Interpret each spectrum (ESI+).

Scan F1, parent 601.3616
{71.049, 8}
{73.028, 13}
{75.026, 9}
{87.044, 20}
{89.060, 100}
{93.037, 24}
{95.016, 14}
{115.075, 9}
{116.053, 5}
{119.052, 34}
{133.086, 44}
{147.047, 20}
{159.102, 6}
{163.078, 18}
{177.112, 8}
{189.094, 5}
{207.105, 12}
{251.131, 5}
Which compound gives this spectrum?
Small ions: 159.102 C8H15O3+, 133.086 C6H13O3+, 115.075 C6H11O2+, 89.060 C4H9O2+, 87.044 C4H7O2+, 73.028 C3H5O2+, 71.049 C4H7O+. Commonly read as 133.086 (polyethylene glycol unit), 89.060 (polyethylene glycol unit), though other structures fit. Retention time: 248 s.

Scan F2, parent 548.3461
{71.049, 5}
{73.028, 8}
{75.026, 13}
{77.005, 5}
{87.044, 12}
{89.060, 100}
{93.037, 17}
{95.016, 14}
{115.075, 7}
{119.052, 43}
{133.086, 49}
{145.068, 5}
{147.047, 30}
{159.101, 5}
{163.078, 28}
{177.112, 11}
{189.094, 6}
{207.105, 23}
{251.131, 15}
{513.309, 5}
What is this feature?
Small ions: 159.101 C8H15O3+, 133.086 C6H13O3+, 115.075 C6H11O2+, 89.060 C4H9O2+, 87.044 C4H7O2+, 73.028 C3H5O2+, 71.049 C4H7O+. Commonly read as 133.086 (polyethylene glycol unit), 89.060 (polyethylene glycol unit), though other structures fit. Retention time: 242 s.

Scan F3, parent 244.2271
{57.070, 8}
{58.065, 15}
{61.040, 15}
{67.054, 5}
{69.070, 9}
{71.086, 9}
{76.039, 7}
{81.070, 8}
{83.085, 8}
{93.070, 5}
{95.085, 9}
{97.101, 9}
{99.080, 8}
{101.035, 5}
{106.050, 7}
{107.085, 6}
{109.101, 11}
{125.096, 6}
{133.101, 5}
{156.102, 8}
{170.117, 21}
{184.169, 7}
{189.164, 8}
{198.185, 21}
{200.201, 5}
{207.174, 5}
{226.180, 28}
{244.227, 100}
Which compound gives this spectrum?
Ion formula probably C14H30NO2+. Estimated probability 0.57. Retention time: 252 s.
Peaks:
  244.227 C14H30NO2+ precursor
  200.201 C12H26NO+ (C2H4O lost)
  198.185 C12H24NO+ (C2H6O lost)
  184.169 C11H22NO+ (C3H8O lost)
  133.101 C10H13+
  125.096 C8H13O+
  109.101 C8H13+
  107.085 C8H11+
  99.080 C6H11O+
  97.101 C7H13+
  95.085 C7H11+
  93.070 C7H9+
  83.085 C6H11+
  81.070 C6H9+
  76.039 C2H6NO2+
  71.086 C5H11+
  69.070 C5H9+
  67.054 C5H7+
  58.065 C3H8N+
  57.070 C4H9+

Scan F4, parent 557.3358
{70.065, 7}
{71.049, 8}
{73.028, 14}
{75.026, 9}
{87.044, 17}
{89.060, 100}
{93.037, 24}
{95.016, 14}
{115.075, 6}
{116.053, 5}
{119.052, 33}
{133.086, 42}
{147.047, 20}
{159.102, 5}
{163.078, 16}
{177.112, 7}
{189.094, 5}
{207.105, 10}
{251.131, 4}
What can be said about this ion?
Small ions: 133.086 C6H13O3+, 115.075 C6H11O2+, 89.060 C4H9O2+, 87.044 C4H7O2+, 73.028 C3H5O2+, 71.049 C4H7O+, 70.065 C4H8N+. Commonly read as 133.086 (polyethylene glycol unit), 89.060 (polyethylene glycol unit), though other structures fit. Retention time: 246 s.

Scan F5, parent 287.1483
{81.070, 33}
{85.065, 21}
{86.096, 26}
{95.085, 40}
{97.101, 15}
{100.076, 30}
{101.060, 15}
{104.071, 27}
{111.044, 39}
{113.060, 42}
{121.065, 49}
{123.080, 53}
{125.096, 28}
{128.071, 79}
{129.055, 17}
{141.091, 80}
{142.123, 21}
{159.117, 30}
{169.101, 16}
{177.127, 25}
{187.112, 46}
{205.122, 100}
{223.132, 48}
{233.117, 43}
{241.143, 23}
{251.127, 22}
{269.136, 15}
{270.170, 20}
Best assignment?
Losses from the precursor: 3 H2O to 233.117, CH2O2 + H2O to 223.132, C6H10O4 to 141.091, C6H10O5 to 125.096. Small ions: 142.123 C8H16NO+, 141.091 C8H13O2+, 129.055 C6H9O3+, 128.071 C6H10NO2+, 125.096 C8H13O+, 123.080 C8H11O+, 121.065 C8H9O+, 113.060 C6H9O2+, 111.044 C6H7O2+, 104.071 C4H10NO2+, 101.060 C5H9O2+, 100.076 C5H10NO+, 97.101 C7H13+, 95.085 C7H11+, 86.096 C5H12N+, 85.065 C5H9O+, 81.070 C6H9+. Commonly read as 86.096 (leucine or isoleucine immonium), though other structures fit. Retention time: 236 s.

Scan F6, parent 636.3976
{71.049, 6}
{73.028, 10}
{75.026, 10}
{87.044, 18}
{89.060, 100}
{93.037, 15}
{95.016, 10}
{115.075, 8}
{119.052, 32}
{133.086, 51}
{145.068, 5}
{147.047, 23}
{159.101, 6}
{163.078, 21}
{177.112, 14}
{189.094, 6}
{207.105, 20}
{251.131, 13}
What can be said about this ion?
Small ions: 159.101 C8H15O3+, 133.086 C6H13O3+, 115.075 C6H11O2+, 89.060 C4H9O2+, 87.044 C4H7O2+, 73.028 C3H5O2+, 71.049 C4H7O+. Commonly read as 133.086 (polyethylene glycol unit), 89.060 (polyethylene glycol unit), though other structures fit. Retention time: 248 s.

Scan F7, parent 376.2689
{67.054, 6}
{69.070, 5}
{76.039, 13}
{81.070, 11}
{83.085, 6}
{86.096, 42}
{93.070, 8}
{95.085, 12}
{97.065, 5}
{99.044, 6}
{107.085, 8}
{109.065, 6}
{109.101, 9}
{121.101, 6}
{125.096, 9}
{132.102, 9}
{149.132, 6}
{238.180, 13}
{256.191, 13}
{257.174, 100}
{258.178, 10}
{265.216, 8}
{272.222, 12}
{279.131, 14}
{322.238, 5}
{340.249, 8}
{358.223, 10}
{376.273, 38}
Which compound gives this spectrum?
Ion formula probably C19H38NO6+. Estimated probability 0.56. Retention time: 240 s.
Peaks:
  376.273 C19H38NO6+ precursor
  340.249 C19H34NO4+ (2 H2O lost)
  322.238 C19H32NO3+ (3 H2O lost)
  272.222 C15H30NO3+
  265.216 C17H29O2+
  257.174 C14H25O4+
  256.191 C14H26NO3+
  149.132 C11H17+
  132.102 C6H14NO2+
  125.096 C8H13O+
  121.101 C9H13+
  109.101 C8H13+
  109.065 C7H9O+
  107.085 C8H11+
  99.044 C5H7O2+
  97.065 C6H9O+
  95.085 C7H11+
  93.070 C7H9+
  86.096 C5H12N+
  83.085 C6H11+
  81.070 C6H9+
  76.039 C2H6NO2+
  69.070 C5H9+
  67.054 C5H7+

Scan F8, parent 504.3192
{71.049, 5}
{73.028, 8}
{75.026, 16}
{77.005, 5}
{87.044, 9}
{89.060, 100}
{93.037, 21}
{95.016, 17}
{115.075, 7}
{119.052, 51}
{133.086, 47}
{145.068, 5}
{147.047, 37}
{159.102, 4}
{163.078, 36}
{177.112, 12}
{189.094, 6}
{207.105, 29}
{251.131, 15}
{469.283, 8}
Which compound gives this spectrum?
Small ions: 133.086 C6H13O3+, 115.075 C6H11O2+, 89.060 C4H9O2+, 87.044 C4H7O2+, 73.028 C3H5O2+, 71.049 C4H7O+. Commonly read as 133.086 (polyethylene glycol unit), 89.060 (polyethylene glycol unit), though other structures fit. Retention time: 237 s.

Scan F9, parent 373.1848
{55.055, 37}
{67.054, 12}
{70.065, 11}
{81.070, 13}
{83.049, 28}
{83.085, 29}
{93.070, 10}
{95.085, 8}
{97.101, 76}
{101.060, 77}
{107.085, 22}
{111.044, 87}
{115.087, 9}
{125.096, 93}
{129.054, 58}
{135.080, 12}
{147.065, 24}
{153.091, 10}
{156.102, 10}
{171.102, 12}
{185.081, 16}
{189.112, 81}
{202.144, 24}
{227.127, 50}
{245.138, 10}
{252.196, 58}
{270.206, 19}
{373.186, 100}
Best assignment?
Losses from the precursor: C6H10O4 to 227.127. Small ions: 171.102 C9H15O3+, 156.102 C8H14NO2+, 147.065 C6H11O4+, 135.080 C9H11O+, 129.054 C6H9O3+, 125.096 C8H13O+, 115.087 C5H11N2O+, 111.044 C6H7O2+, 107.085 C8H11+, 101.060 C5H9O2+, 97.101 C7H13+, 95.085 C7H11+, 93.070 C7H9+, 83.085 C6H11+, 83.049 C5H7O+, 81.070 C6H9+, 70.065 C4H8N+, 67.054 C5H7+, 55.055 C4H7+. Retention time: 249 s.

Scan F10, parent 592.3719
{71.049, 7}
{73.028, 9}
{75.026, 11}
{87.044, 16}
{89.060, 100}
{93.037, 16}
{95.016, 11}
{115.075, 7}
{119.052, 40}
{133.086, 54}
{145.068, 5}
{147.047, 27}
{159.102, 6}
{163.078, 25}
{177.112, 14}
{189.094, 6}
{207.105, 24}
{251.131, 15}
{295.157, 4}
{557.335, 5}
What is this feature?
Ion formula probably C30H50N5O7+. This spectrum alone may not be enough to confirm it. Estimated probability 0.63. Retention time: 245 s.
Peaks:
  557.335 C30H45N4O6+ (H2O + NH3 lost)
  251.131 C17H17NO+•
  207.105 C15H13N+•
  159.102 C8H15O3+
  115.075 C6H11O2+
  87.044 C4H7O2+
  73.028 C3H5O2+
  71.049 C4H7O+

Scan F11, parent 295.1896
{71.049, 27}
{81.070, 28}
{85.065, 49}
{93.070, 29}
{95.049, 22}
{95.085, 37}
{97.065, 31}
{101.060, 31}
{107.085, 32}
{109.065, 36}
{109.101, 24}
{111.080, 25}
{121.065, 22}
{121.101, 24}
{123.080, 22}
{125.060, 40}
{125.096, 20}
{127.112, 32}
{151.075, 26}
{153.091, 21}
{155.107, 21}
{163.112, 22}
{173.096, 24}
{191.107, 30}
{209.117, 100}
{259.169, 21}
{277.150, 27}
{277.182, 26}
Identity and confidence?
Losses from the precursor: 2 H2O to 259.169. Small ions: 163.112 C11H15O+, 155.107 C9H15O2+, 127.112 C8H15O+, 125.096 C8H13O+, 125.060 C7H9O2+, 123.080 C8H11O+, 121.101 C9H13+, 121.065 C8H9O+, 111.080 C7H11O+, 109.101 C8H13+, 109.065 C7H9O+, 107.085 C8H11+, 101.060 C5H9O2+, 97.065 C6H9O+, 95.085 C7H11+, 95.049 C6H7O+, 93.070 C7H9+, 85.065 C5H9O+, 81.070 C6H9+, 71.049 C4H7O+. Retention time: 239 s.

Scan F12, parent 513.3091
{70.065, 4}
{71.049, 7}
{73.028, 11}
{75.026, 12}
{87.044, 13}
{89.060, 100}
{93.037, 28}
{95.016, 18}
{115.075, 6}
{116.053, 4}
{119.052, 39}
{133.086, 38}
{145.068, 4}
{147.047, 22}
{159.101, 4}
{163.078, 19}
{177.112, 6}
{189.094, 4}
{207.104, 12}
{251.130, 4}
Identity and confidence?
Ranked ion formulas (unconfirmed): C24H49O9S+ 0.27; C25H45N4O5S+ 0.12. Small ions: 133.086 C6H13O3+, 115.075 C6H11O2+, 89.060 C4H9O2+, 87.044 C4H7O2+, 73.028 C3H5O2+, 71.049 C4H7O+. Commonly read as 133.086 (polyethylene glycol unit), 89.060 (polyethylene glycol unit), though other structures fit. Retention time: 242 s.

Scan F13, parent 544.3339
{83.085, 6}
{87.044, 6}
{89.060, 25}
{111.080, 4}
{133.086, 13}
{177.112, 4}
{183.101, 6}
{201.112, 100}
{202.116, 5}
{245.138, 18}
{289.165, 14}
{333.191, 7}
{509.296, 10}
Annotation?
[M+NH4]+ of C24H46O12; best candidate, uncertain: O=C(CCCCCCC(=O)OCCOCCOCCOCCO)OCCOCCOCCOCCO. Likely class: Fatty Acyls. Estimated probability 0.61. Retention time: 241 s.
Peaks:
  509.296 C24H45O11+ (H2O + NH3 lost)
  289.165 C14H25O6+
  245.138 C12H21O5+
  201.112 C10H17O4+
  183.101 C10H15O3+
  177.112 C8H17O4+
  133.086 C6H13O3+
  111.080 C7H11O+
  89.060 C4H9O2+
  87.044 C4H7O2+
  83.085 C6H11+
Candidates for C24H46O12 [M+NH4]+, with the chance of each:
  O=C(CCCCCCC(=O)OCCOCCOCCOCCO)OCCOCCOCCOCCO, p=61%
  other, p=39%

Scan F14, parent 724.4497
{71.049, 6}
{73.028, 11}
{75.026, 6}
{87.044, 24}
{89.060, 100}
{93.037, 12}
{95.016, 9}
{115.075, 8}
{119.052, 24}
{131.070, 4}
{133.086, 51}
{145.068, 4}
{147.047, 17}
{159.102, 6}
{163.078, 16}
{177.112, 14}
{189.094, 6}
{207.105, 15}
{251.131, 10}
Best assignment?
Small ions: 159.102 C8H15O3+, 133.086 C6H13O3+, 115.075 C6H11O2+, 89.060 C4H9O2+, 87.044 C4H7O2+, 73.028 C3H5O2+, 71.049 C4H7O+. Commonly read as 133.086 (polyethylene glycol unit), 89.060 (polyethylene glycol unit), though other structures fit. Retention time: 254 s.

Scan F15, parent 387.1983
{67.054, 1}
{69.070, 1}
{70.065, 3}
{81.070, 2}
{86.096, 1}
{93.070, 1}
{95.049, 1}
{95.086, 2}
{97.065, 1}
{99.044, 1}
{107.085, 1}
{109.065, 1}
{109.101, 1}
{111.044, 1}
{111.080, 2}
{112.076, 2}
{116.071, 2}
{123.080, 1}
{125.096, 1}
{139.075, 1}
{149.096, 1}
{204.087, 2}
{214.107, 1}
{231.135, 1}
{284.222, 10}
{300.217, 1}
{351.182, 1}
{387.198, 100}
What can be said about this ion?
Small ions: 149.096 C10H13O+, 139.075 C8H11O2+, 125.096 C8H13O+, 123.080 C8H11O+, 116.071 C5H10NO2+, 112.076 C6H10NO+, 111.080 C7H11O+, 111.044 C6H7O2+, 109.101 C8H13+, 109.065 C7H9O+, 107.085 C8H11+, 99.044 C5H7O2+, 97.065 C6H9O+, 95.086 C7H11+, 95.049 C6H7O+, 93.070 C7H9+, 86.096 C5H12N+, 81.070 C6H9+, 70.065 C4H8N+, 69.070 C5H9+, 67.054 C5H7+. Commonly read as 70.065 (proline immonium), though other structures fit. Retention time: 240 s.

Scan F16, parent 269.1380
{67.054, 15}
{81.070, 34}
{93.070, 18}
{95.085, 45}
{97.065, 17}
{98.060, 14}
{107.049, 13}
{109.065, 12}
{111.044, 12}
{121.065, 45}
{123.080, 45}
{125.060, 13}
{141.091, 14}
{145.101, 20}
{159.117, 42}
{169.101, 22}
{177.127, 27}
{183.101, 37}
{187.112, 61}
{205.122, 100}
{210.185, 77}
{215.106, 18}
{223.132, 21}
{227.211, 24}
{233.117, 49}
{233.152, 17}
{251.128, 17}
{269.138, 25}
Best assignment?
Losses from the precursor: 2 H2O to 233.117, CH2O2 to 223.132, CH2O2 + H2O to 205.122, C6H10O4 to 123.080. Small ions: 159.117 C12H15+, 145.101 C11H13+, 141.091 C8H13O2+, 125.060 C7H9O2+, 123.080 C8H11O+, 121.065 C8H9O+, 111.044 C6H7O2+, 109.065 C7H9O+, 107.049 C7H7O+, 98.060 C5H8NO+, 97.065 C6H9O+, 95.085 C7H11+, 93.070 C7H9+, 81.070 C6H9+, 67.054 C5H7+. Retention time: 236 s.

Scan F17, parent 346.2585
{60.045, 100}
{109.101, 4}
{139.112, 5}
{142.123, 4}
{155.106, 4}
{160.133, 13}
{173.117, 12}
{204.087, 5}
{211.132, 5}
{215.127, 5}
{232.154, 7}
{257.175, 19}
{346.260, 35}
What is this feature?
Ion formula probably C18H36NO5+. This scan alone may not settle the call. Estimated probability 0.66. Retention time: 241 s.
Peaks:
  346.260 C18H36NO5+ precursor
  257.175 C14H25O4+ (C4H11NO lost)
  232.154 C11H22NO4+
  215.127 C11H19O4+
  204.087 C8H14NO5+
  173.117 C9H17O3+
  160.133 C8H18NO2+
  155.106 C9H15O2+
  142.123 C8H16NO+
  139.112 C9H15O+
  109.101 C8H13+
  60.045 C2H6NO+

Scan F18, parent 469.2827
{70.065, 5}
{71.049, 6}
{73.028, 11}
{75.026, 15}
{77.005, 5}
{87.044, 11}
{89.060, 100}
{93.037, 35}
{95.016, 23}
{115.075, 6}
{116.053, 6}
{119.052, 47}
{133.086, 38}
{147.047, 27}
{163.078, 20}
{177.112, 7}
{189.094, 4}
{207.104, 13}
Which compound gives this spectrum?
Ranked ion formulas (unconfirmed): C22H45O8S+ 0.14. Small ions: 133.086 C6H13O3+, 115.075 C6H11O2+, 89.060 C4H9O2+, 87.044 C4H7O2+, 73.028 C3H5O2+, 71.049 C4H7O+. Commonly read as 133.086 (polyethylene glycol unit), 89.060 (polyethylene glycol unit), though other structures fit. Retention time: 238 s.

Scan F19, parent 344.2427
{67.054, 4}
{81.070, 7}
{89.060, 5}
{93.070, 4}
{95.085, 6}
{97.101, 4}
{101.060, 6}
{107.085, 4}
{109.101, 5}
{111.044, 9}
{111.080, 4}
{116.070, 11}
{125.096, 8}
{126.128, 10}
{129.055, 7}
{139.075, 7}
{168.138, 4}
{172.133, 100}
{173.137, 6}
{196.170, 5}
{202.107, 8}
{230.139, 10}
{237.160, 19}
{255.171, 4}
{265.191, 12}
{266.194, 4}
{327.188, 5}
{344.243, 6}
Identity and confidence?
Ion formula probably C18H34NO5+. Estimated probability 0.73. Retention time: 253 s.
Peaks:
  344.243 C18H34NO5+ precursor
  230.139 C11H20NO4+
  202.107 C9H16NO4+
  196.170 C12H22NO+
  172.133 C9H18NO2+
  168.138 C10H18NO+
  139.075 C8H11O2+
  129.055 C6H9O3+
  126.128 C8H16N+
  125.096 C8H13O+
  116.070 C5H10NO2+
  111.080 C7H11O+
  111.044 C6H7O2+
  109.101 C8H13+
  107.085 C8H11+
  101.060 C5H9O2+
  97.101 C7H13+
  95.085 C7H11+
  93.070 C7H9+
  81.070 C6H9+
  67.054 C5H7+
Candidates, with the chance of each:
  COC(=O)CCNC(CC(C)C)C(=O)OCC1CCC(CO)CC1 as [M+H]+, p=14%
  Gloeosporone, CCCCCC1CCCCCC2CC(=O)C(O)(CCC(=O)O1)O2 as [M+NH4]+, p=5%
  other, p=81%

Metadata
Source given for the study: built environment
MS platform: Q Exactive
Preparation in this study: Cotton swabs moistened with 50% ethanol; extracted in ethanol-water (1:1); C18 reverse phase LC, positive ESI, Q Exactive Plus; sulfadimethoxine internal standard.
Setting: research building
Extract: 50% ethanol
Surface location: door_handle_lab
Method: C18 positive ESI Q Exactive Plus
Material: metal surface swab
Data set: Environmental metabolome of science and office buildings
